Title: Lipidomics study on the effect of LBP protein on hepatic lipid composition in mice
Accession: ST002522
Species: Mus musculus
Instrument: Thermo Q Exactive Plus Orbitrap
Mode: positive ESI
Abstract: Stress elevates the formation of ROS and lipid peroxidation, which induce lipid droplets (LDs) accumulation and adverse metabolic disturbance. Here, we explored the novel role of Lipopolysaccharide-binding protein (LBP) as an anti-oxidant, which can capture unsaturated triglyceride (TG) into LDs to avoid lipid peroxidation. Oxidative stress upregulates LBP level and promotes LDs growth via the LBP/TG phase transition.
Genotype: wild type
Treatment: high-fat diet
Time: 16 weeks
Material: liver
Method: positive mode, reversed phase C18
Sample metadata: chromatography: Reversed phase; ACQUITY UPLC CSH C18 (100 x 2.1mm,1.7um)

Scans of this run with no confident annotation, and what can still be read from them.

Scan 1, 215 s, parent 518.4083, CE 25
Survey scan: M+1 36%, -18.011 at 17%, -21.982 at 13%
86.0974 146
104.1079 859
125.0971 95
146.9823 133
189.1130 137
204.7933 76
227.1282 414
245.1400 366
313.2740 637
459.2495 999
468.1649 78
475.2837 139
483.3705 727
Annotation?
Ion formula probably C28H56NO7+.

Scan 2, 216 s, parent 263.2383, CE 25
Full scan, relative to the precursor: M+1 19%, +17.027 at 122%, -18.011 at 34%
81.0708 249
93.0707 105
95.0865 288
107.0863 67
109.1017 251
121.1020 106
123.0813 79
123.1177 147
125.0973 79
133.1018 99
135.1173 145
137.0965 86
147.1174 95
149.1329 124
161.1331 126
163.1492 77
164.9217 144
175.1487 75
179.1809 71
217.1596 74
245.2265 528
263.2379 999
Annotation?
The ion is C18H31O+. Likely class: Fatty Acyls. Estimated probability 1.00.

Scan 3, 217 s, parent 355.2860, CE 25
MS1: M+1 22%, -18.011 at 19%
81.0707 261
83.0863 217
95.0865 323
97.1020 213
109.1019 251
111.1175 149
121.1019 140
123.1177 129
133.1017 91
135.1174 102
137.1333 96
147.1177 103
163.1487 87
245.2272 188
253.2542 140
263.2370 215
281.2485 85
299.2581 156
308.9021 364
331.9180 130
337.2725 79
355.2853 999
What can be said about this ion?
Peaks explained: 95.0865 C7H11+, 81.0707 C6H9+. The ion is C21H39O4+. Estimated probability 0.99.

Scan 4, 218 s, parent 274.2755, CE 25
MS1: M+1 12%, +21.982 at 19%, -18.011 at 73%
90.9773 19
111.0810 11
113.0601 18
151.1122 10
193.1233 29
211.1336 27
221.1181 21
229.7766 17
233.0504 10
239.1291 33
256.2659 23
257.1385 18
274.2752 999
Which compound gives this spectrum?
Mass differences fit H2O to 256.2659. Main product ions: 256.2659 C16H34NO+, 111.0810 C7H11O+. Ion formula probably C16H36NO2+.

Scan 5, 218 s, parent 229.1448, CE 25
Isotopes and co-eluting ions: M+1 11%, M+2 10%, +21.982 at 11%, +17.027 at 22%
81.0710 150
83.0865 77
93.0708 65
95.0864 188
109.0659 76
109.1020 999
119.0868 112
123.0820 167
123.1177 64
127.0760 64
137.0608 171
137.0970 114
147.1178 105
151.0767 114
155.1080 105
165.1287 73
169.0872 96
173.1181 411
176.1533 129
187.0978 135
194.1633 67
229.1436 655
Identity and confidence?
Mass differences fit C3H6 to 187.0978. Low-mass fragments fit 155.1080 C9H15O2+, 137.0970 C9H13O+, 123.0820 C8H11O+, 109.1020 C8H13+, 109.0659 C7H9O+, 95.0864 C7H11+, 83.0865 C6H11+, 81.0710 C6H9+. Candidate ion formulas, none certain: C12H21O4+ 0.76. Top candidate: [M+H]+ of C12H20O4.

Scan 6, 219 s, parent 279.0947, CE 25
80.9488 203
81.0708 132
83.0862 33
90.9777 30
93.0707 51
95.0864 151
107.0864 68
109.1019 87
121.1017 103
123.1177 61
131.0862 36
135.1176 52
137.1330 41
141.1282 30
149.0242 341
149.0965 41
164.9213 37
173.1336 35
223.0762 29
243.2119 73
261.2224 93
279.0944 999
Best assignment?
Ion formula probably C18H16OP+. This spectrum alone may not be enough to confirm it. The spectrum may be mixed.

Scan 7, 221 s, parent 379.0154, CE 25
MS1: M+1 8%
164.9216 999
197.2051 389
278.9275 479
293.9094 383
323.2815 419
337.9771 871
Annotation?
Likely inorganic or metal-containing ion. Estimated probability 0.65.

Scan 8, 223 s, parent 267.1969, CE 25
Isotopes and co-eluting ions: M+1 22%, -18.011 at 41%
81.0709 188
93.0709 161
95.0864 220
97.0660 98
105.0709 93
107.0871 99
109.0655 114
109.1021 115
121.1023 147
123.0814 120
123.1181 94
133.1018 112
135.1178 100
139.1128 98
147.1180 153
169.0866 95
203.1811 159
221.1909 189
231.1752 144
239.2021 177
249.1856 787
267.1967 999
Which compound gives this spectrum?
Mass differences fit CO to 239.2021, CH2O2 to 221.1909, CH2O2 + H2O to 203.1811. The ion is C16H27O3+. Estimated probability 1.00.

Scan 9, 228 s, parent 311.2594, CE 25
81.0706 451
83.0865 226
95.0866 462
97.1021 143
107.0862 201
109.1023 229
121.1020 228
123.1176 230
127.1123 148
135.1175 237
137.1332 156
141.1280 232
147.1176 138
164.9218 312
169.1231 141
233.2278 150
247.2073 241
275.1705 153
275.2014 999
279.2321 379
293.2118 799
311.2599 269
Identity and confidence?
The ion is C19H35O3+. Another ion of the same compound would help confirm this. Estimated probability 0.98. The spectrum may be mixed.

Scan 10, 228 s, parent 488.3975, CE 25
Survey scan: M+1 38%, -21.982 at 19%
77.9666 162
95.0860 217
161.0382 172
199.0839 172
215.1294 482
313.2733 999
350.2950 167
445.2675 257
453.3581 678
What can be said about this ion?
The ion is C27H54NO6+. A better scan would help confirm this.

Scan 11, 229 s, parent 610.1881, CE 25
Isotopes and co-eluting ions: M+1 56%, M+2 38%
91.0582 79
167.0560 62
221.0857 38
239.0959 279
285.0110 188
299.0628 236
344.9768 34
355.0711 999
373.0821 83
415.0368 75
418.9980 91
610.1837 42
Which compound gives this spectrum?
Likely siloxane background ion. Estimated probability 0.95.

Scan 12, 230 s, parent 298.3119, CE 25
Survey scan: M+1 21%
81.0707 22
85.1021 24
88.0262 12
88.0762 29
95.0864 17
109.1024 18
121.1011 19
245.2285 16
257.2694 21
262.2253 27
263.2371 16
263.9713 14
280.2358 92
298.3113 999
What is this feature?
Ion formula probably C19H40NO+. A better scan would help confirm this.

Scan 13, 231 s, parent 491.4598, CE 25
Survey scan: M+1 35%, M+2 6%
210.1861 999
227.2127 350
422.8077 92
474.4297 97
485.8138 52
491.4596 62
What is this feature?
C31H59N2O2+; most likely C31H58N2O2 as [M+H]+. No structure assigned. Estimated probability 0.73.

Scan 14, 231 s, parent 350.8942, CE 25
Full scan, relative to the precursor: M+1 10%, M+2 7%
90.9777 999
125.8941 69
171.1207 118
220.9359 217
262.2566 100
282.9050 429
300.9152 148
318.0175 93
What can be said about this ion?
Likely inorganic or metal-containing ion. Estimated probability 0.80.

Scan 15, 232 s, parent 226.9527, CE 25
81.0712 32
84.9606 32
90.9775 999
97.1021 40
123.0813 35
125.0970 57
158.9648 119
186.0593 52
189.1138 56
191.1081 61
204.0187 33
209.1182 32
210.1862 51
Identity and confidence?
Reads as salt cluster ion (C3HO4F3Na3+). Estimated probability 0.97. The spectrum may be mixed.

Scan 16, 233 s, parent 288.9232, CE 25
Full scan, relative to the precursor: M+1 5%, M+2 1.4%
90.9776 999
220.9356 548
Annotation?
Likely inorganic or metal-containing ion. Estimated probability 0.65.

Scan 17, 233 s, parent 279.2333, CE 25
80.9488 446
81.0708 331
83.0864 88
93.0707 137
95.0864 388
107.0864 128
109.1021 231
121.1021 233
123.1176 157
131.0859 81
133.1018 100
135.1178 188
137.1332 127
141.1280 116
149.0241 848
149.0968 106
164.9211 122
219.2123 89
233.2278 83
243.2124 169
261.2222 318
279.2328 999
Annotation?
The ion is C18H31O2+. Likely class: Fatty Acyls. Estimated probability 1.00. The spectrum may be mixed.

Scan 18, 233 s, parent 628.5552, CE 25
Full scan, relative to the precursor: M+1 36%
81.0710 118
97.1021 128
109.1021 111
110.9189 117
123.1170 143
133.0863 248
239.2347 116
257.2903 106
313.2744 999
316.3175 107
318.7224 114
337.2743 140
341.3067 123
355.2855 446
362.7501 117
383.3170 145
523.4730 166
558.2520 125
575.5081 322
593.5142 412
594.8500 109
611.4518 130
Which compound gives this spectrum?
The ion is C37H74NO6+. A better scan would help confirm this.

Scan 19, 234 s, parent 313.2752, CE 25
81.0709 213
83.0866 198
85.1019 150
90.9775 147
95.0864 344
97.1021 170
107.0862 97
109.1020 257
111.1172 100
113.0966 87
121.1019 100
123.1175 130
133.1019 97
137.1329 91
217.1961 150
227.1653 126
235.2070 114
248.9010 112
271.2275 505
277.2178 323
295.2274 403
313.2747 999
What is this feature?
Fragments: 109.1020 C8H13+, 95.0864 C7H11+, 83.0866 C6H11+, 81.0709 C6H9+. The ion is C19H37O3+. May be an in-source fragment. Estimated probability 0.99. The spectrum may be mixed.

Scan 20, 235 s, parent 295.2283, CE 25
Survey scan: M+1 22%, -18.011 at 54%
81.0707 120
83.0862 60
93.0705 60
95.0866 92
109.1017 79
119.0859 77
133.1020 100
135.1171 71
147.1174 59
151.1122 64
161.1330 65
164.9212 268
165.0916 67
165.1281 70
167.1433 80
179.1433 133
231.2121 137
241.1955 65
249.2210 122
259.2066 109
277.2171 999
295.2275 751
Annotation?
Mass differences fit CH2O2 + H2O to 231.2121. Assigned ions: 231.2121 C17H27+, 133.1020 C10H13+, 95.0866 C7H11+, 81.0707 C6H9+. The ion is C18H31O3+.

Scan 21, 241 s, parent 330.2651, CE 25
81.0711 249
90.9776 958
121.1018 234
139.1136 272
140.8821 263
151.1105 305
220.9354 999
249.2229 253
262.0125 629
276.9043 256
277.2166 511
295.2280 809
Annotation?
Mass differences fit H2O + NH3 to 295.2280. Ion formula probably C18H36NO4+. The spectrum may be mixed.

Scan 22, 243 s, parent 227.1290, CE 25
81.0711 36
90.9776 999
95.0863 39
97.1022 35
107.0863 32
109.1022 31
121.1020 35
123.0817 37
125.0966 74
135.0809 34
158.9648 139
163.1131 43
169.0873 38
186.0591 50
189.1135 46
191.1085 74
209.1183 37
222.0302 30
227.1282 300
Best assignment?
Ion formula probably C12H19O4+. May be an in-source fragment. Some main peaks are unassigned, so the spectrum may be mixed. The spectrum may be mixed.
